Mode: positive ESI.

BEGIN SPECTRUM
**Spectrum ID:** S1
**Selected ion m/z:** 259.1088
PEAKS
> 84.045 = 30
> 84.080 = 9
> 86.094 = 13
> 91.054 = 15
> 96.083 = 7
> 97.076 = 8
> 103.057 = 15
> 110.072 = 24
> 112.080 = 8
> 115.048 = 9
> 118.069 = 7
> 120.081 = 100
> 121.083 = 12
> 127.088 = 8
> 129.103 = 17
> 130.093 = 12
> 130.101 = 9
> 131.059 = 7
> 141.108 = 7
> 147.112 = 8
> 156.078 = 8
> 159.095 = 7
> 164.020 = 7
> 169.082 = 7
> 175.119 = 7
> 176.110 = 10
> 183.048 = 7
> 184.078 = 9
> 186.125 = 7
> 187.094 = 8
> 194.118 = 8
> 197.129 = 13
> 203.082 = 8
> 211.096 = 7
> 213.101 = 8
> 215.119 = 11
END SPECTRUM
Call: Tentative composition C14H15N2O3+. Another ion of the same compound would help confirm this. Retention 146 s.
Peak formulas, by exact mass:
- 84.045 C4H6NO+
- 84.080 C5H10N+
- 91.054 C7H7+
- 97.076 C5H9N2+
- 120.081 C8H10N+
- 127.088 C6H11N2O+
- 131.059 C8H7N2+
- 203.082 C11H11N2O2+ loss of C3H4O
- 213.101 C13H13N2O+ loss of CH2O2
- 215.119 C13H15N2O+ loss of CO2

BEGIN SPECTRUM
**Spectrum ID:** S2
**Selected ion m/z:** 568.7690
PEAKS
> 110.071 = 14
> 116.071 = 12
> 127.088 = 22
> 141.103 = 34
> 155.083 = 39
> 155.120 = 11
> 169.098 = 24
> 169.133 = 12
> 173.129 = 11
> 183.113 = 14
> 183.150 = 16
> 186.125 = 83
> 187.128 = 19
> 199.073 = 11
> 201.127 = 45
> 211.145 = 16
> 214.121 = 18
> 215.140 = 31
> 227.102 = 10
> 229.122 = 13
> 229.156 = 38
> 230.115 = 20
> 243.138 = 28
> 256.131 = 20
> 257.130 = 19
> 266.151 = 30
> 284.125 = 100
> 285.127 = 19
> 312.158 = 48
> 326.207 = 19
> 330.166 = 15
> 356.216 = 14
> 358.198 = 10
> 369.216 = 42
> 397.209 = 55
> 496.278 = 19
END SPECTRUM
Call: Fragments with one fitting formula: 116.071 C5H10NO2+. No formula scored well. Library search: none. Retention 219 s.

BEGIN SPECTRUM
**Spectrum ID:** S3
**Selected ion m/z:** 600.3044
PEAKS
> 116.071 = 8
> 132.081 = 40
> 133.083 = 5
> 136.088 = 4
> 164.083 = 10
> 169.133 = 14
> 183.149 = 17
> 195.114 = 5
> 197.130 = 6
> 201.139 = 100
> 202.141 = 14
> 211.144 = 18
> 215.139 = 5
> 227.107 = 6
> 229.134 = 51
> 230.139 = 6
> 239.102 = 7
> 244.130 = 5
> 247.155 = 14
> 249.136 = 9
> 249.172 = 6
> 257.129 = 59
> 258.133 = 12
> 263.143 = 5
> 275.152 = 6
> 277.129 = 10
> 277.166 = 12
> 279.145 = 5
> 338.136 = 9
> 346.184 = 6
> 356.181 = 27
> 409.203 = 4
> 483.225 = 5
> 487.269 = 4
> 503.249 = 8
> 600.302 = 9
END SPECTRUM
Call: Tentative composition C25H42N7O10+. This spectrum alone may not be enough to confirm it. Retention 222 s.
Peak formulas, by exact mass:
- 116.071 C5H10NO2+
- 132.081 C9H10N+
- 136.088 C7H10N3+
- 164.083 C8H10N3O+
- 169.133 C9H17N2O+
- 183.149 C10H19N2O+
- 195.114 C10H15N2O2+
- 197.130 C10H17N2O2+
- 201.139 C13H17N2+
- 211.144 C11H19N2O2+
- 215.139 C10H19N2O3+
- 227.107 C15H15O2+
- 229.134 C14H17N2O+
- 257.129 C15H17N2O2+
- 263.143 C19H19O+
- 338.136 C15H20N3O6+
- 503.249 C20H35N6O9+ loss of C5H7NO
- 600.302 precursor

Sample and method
Source given for the study: environmental samples
Instrument: maXis
Preparation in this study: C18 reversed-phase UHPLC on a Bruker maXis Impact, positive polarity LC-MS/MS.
Material: bacterial isolate
Setting: cave
Project: Cave Bacteria Metabolic Profiling
